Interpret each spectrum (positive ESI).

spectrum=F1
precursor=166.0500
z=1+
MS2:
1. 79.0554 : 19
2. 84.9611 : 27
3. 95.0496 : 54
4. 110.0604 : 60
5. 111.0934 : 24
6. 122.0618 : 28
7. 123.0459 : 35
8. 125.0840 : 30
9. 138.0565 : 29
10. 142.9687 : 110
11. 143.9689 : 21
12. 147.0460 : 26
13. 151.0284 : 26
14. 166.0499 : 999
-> Ion formula probably C8H8NO3+. A better scan would help confirm this. Elutes at 0.0 min.

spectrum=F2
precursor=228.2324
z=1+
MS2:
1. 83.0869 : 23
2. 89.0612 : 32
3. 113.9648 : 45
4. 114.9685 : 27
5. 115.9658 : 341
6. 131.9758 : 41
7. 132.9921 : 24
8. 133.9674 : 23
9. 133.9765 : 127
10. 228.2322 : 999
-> Ion formula probably C14H30NO+. A better scan would help confirm this. Elutes at 0.1 min.

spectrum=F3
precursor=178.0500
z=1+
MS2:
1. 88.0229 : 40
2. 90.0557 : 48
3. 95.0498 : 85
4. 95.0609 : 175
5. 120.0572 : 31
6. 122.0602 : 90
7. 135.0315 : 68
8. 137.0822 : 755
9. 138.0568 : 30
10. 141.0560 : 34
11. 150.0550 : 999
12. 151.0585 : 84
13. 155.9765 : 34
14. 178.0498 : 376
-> Ion formula probably C9H8NO3+. Elutes at 0.1 min.
Chance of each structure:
5-Methoxyisatin, COc1ccc2c(c1)C(=O)C(=O)N2 as [M+H]+ 0.09
2-Hydroxy-7-methoxy-2H-1,4-benzoxazin-3(4H)-one, COc1ccc2c(c1)OC(O)C(=O)N2 as [M+H-H2O]+ 0.09
not listed 0.82
Fragment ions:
95.0498 C6H7O+ loss of C3HNO2
122.0602 C7H8NO+ loss of C2O2
150.0550 C8H8NO2+ loss of CO
178.0498 precursor

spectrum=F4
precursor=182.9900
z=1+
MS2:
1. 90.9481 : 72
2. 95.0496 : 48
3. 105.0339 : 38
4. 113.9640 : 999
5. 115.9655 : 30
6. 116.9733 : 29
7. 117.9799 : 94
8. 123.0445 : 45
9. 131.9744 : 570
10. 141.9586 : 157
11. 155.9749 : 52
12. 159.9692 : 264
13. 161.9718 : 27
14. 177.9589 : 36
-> Reads as inorganic or metal-containing ion. Elutes at 0.1 min.

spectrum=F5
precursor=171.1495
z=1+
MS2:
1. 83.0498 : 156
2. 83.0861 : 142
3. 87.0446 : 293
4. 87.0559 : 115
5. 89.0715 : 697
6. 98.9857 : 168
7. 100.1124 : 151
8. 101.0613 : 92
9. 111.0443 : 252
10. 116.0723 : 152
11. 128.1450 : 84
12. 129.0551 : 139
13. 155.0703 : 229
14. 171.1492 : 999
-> Ion formula probably C9H19N2O+. Elutes at 0.1 min.

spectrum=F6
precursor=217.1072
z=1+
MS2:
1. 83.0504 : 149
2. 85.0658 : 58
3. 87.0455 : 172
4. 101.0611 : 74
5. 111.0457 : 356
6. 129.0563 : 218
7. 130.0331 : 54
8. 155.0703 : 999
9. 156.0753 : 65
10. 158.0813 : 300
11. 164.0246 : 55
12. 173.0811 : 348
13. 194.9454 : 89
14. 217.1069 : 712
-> Ion formula probably C10H17O5+. This spectrum alone may not be enough to confirm it. Elutes at 0.2 min.
Chance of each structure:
Lactone G (AA-DEG), O=C1CCCCC(=O)OCCOCCO1 as [M+H]+ 0.27
bis(2-hydroxyethyl) hexanedioate, O=C(CCCCC(=O)OCCO)OCCO as [M+H-H2O]+ 0.11
not listed 0.62
Fragment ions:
85.0658 C5H9O+
155.0703 C8H11O3+ loss of C2H6O2
173.0811 C8H13O4+ loss of C2H4O
217.1069 precursor

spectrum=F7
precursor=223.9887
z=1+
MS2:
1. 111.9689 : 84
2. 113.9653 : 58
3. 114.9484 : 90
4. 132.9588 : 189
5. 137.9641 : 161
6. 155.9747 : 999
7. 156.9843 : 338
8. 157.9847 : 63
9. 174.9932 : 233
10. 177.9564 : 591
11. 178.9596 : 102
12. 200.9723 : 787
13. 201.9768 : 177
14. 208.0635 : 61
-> Reads as inorganic or metal-containing ion. Elutes at 0.2 min.

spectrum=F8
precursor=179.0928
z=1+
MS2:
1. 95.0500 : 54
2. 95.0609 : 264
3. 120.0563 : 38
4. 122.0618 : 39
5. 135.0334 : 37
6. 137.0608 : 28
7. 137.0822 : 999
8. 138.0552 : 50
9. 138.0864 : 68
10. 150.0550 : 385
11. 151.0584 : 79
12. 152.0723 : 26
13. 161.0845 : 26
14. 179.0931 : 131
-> Ion formula probably C8H11N4O+. Elutes at 0.2 min.
Fragment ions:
95.0500 C6H7O+ loss of C2H4N4
95.0609 C5H7N2+ loss of C3H4N2O
137.0822 C6H9N4+ loss of C2H2O
179.0931 precursor

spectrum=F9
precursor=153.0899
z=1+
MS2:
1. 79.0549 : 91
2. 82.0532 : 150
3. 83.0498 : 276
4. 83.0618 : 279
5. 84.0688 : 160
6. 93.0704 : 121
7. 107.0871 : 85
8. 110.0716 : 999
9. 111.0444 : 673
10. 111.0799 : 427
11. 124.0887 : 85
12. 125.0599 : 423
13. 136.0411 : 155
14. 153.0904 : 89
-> Neutral losses: C2H4 to 125.0599, C2H2O to 111.0799. Low-mass fragments fit 125.0599 C7H9O2+, 111.0444 C6H7O2+, 110.0716 C5H8N3+, 93.0704 C7H9+, 83.0498 C5H7O+, 79.0549 C6H7+. Often a marker: 110.0716 (histidine immonium); isomers are possible. Elutes at 0.2 min.

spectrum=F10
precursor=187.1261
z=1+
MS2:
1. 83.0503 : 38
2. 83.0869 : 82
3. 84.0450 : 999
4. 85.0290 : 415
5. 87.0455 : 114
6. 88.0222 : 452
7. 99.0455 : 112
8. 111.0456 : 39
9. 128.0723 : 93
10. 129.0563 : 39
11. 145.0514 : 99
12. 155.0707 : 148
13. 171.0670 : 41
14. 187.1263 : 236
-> Ion formula probably C9H19N2S+. This spectrum alone may not be enough to confirm it. Much of the strong signal is not assigned to this ion. Elutes at 0.3 min.

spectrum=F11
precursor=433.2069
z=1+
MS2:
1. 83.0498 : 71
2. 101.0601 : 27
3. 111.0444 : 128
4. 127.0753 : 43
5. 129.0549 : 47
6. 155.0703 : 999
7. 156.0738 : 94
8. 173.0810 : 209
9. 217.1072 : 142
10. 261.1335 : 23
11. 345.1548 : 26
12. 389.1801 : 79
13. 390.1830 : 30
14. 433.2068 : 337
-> Tentatively 1,4,7,14,17,20-hexaoxacyclohexacosane-8,13,21,26-tetrone, O=C1CCCCC(=O)OCCOCCOC(=O)CCCCC(=O)OCCOCCO1 (C20H32O10, [M+H]+). Class: Carboxylic acids and derivatives. Elutes at 0.3 min.
Chance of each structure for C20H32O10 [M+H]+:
1,4,7,14,17,20-hexaoxacyclohexacosane-8,13,21,26-tetrone, O=C1CCCCC(=O)OCCOCCOC(=O)CCCCC(=O)OCCOCCO1 0.67
not listed 0.33
Fragment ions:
83.0498 C5H7O+
111.0444 C6H7O2+
127.0753 C7H11O2+
129.0549 C6H9O3+
155.0703 C8H11O3+
173.0810 C8H13O4+
217.1072 C10H17O5+
389.1801 C18H29O9+ loss of C2H4O
433.2068 precursor

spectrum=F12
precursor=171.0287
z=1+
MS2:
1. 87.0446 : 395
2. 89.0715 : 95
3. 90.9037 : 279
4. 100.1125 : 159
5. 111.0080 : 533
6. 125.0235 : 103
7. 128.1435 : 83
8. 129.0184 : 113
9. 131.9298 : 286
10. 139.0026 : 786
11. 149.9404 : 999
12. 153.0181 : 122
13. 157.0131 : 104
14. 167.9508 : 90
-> Ion C7H7O5+, likely [M+H]+ of C7H6O5; structure open. Elutes at 0.5 min.
Fragment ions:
87.0446 C4H7O2+ loss of C3O3
111.0080 C5H3O3+ loss of C2H4O2
125.0235 C6H5O3+ loss of CH2O2
129.0184 C5H5O4+ loss of C2H2O
153.0181 C7H5O4+ loss of H2O
157.0131 C6H5O5+ loss of CH2

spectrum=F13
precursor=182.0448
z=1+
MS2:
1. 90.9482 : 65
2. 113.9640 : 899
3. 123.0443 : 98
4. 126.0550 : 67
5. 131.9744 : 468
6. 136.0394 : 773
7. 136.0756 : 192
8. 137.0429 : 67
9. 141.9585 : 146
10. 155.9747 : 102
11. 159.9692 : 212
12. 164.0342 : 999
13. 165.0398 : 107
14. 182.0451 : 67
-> Likely DIBOA, O=C1C(O)Oc2ccccc2N1O (C8H7NO4, [M+H]+). Much of the strong signal is not assigned to this ion. Elutes at 0.5 min.

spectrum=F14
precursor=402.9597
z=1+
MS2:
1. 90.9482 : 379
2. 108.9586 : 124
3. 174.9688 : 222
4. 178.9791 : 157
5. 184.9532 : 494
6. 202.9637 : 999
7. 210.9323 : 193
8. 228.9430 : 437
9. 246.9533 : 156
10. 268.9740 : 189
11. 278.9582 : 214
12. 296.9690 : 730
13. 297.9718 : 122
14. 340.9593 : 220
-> Reads as inorganic or metal-containing ion. Elutes at 0.5 min.

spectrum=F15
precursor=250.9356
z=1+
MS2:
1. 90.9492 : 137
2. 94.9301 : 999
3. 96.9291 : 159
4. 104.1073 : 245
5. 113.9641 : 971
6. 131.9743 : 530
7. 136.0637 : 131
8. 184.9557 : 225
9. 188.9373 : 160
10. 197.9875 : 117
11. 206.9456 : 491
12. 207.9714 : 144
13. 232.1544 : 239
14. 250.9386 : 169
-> Reads as inorganic or metal-containing ion. Elutes at 0.6 min.

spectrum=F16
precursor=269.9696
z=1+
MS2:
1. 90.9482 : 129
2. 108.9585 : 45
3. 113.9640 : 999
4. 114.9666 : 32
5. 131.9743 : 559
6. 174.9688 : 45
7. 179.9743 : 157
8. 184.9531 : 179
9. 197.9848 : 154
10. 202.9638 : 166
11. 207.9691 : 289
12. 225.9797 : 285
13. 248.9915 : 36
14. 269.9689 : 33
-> Reads as inorganic or metal-containing ion. Elutes at 0.6 min.

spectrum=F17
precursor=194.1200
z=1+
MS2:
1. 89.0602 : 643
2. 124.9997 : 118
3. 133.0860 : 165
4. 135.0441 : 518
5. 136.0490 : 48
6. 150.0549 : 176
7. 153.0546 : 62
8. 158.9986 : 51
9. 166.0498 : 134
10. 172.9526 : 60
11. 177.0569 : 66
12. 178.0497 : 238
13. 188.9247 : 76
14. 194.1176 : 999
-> Ion C11H16NO2+, likely [M+H]+ of C11H15NO2; structure open. Elutes at 0.6 min.
Fragment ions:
135.0441 C8H7O2+ loss of C3H9N
150.0549 C8H8NO2+ loss of C3H8
194.1176 precursor

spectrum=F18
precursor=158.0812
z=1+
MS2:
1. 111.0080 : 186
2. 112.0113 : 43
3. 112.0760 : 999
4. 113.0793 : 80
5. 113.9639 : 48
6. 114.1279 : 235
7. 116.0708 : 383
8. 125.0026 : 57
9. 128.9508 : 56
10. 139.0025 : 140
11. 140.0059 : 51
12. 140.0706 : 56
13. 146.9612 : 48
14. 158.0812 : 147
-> [M+H]+ of C7H11NO3; a weak lead is N-acetylproline, CC(=O)N1CCCC1C(=O)O or something close to it. Elutes at 0.6 min.
Chance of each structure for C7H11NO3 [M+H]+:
N-acetylproline, CC(=O)N1CCCC1C(=O)O 0.49
not listed 0.51
Fragment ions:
112.0760 C6H10NO+ loss of CH2O2
116.0708 C5H10NO2+ loss of C2H2O
140.0706 C7H10NO2+ loss of H2O
158.0812 precursor

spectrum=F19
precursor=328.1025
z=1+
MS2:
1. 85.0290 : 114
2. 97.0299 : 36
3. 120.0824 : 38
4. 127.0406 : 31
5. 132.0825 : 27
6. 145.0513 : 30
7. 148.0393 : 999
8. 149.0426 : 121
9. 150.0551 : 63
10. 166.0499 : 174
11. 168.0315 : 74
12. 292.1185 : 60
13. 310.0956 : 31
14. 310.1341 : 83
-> Ion C14H18NO8+, likely [M+H]+ of C14H17NO8; structure open. A better scan would help confirm this. Elutes at 0.6 min.
Fragment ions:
85.0290 C4H5O2+
148.0393 C8H6NO2+
150.0551 C8H8NO2+
166.0499 C8H8NO3+

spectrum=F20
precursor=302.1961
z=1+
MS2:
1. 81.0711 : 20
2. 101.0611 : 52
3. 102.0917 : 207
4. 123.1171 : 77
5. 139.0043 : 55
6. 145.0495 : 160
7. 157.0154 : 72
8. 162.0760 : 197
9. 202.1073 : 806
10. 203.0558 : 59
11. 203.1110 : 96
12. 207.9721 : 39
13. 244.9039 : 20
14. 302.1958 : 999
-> Ion C15H28NO5+, likely [M+H]+ of C15H27NO5; structure open. Elutes at 0.6 min.
Chance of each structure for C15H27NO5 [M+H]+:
CC1(C)CC(O)CC(C)(C)N1CCOC(=O)CCC(=O)O 0.52
not listed 0.48
Fragment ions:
102.0917 C5H12NO+
123.1171 C9H15+
145.0495 C6H9O4+
162.0760 C6H12NO4+
202.1073 C9H16NO4+
302.1958 precursor

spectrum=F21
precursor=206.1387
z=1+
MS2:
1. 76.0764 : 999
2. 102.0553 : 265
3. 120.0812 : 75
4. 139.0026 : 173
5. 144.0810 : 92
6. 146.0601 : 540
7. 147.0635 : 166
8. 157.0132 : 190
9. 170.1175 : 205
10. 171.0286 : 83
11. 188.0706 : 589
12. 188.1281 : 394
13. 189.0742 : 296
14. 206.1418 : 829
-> Neutral losses: H2O to 188.1281, 2 H2O to 170.1175. Low-mass fragments fit 102.0553 C4H8NO2+, 76.0764 C3H10NO+. Elutes at 0.6 min.

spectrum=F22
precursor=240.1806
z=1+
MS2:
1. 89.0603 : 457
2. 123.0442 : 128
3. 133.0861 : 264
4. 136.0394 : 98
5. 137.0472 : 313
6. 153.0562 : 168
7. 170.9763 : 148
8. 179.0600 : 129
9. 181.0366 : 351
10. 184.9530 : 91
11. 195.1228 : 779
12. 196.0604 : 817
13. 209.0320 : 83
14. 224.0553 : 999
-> Ion C10H26NO5+, likely [M+NH4]+ of C10H22O5; structure open. Much of the strong signal is not assigned to this ion. Elutes at 0.7 min.

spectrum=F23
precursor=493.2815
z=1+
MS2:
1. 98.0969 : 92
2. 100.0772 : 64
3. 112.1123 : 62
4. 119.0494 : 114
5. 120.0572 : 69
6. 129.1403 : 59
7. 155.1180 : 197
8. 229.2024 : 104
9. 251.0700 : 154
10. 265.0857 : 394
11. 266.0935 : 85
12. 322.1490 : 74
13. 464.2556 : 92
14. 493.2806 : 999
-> [M+H]+ of C28H36N4O4; a weak lead is O=C1C2c3cc(ccc3OC2c2ccc(O)cc2)C2CC(O)=NCCCN1CCCCNCCCN2 or something close to it. Class: 2-arylbenzofuran flavonoids. Elutes at 0.7 min.
Chance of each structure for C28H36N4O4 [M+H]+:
O=C1C2c3cc(ccc3OC2c2ccc(O)cc2)C2CC(O)=NCCCN1CCCCNCCCN2 0.35
O=C1CC2NCCCNCCCCN(CCCN1)C(=O)C=Cc1ccc(O)c(c1)Oc1ccc2cc1 0.12
O=C1CC2NCCCNCCCCN(CCCN1)C(=O)C1c3c(cccc32)OC1c1ccc(O)cc1 0.11
O=C1CC2NCCCCNCCCN(CCCN1)C(=O)C1c3cc2ccc3OC1c1ccc(O)cc1 0.06
not listed 0.36
Fragment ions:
98.0969 C6H12N+
112.1123 C7H14N+
119.0494 C8H7O+
120.0572 C8H8O+•
155.1180 C8H15N2O+
229.2024 C11H25N4O+
251.0700 C16H11O3+
265.0857 C17H13O3+
266.0935 C15H12N3O2+
464.2556 C27H34N3O4+ loss of CH3N
493.2806 precursor

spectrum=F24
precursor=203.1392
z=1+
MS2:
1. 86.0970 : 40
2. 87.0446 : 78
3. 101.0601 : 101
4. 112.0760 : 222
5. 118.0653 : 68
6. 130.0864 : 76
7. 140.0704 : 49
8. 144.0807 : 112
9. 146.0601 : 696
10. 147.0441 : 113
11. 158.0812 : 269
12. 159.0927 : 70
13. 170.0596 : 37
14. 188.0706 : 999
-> Ion formula probably C9H19N2O3+. This spectrum alone may not be enough to confirm it. Much of the strong signal is not assigned to this ion. Elutes at 0.7 min.

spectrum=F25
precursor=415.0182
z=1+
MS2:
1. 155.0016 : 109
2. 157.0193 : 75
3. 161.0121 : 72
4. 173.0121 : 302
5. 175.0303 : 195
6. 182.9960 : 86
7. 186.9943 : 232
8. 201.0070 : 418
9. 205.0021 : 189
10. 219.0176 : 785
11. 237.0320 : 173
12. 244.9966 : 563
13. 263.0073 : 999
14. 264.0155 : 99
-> Reads as metal adduct ion. Elutes at 0.7 min.

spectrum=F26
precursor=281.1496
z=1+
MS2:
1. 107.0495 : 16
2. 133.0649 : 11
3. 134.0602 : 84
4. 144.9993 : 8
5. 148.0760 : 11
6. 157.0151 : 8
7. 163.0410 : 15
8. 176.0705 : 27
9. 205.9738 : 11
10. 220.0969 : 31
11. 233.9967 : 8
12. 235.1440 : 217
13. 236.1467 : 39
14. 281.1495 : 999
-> Ion formula probably C14H21N2O4+. Class: Carboxylic acids and derivatives. Elutes at 0.7 min.
Chance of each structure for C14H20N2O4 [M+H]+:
CCC(C)C(N=Cc1c(CO)cnc(C)c1O)C(=O)O 0.17
Val-Tyr, CC(C)C(N)C(=O)NC(Cc1ccc(O)cc1)C(=O)O 0.03
not listed 0.80
Fragment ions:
107.0495 C7H7O+
133.0649 C9H9O+
134.0602 C8H8NO+
148.0760 C9H10NO+
176.0705 C10H10NO2+
220.0969 C12H14NO3+ loss of C2H7NO
235.1440 C13H19N2O2+ loss of CH2O2
281.1495 precursor

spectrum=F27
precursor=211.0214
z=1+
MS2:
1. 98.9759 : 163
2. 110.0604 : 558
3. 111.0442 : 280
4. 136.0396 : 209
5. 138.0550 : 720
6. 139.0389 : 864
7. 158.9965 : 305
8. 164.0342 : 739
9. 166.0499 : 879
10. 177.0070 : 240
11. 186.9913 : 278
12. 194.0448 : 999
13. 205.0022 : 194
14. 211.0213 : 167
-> The ion is C7H8NaO6+. This ion alone may not settle the call. Much of the strong signal is not assigned to this ion. Elutes at 0.7 min.

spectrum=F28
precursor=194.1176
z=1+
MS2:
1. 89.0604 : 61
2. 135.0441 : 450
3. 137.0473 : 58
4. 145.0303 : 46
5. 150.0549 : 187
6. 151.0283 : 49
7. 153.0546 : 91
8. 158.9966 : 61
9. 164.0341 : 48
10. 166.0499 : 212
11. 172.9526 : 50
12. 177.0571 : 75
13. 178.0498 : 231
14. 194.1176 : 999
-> Ion formula probably C11H16NO2+. Elutes at 0.8 min.

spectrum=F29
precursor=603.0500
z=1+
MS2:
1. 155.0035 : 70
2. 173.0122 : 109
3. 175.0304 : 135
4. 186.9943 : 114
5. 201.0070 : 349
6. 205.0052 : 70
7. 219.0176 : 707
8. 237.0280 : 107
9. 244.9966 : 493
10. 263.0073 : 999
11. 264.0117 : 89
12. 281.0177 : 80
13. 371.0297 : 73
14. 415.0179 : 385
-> Candidate ion formulas, none certain: C27H20N2NaO9S2+, score 0.12. Elutes at 0.8 min.

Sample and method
Species: Zea mays
Instrument: Q-Exactive
Study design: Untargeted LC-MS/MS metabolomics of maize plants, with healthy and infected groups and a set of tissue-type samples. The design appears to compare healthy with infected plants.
Method: Q-Exactive LC-MS/MS
Health: infected
Title: 3D-Maize I
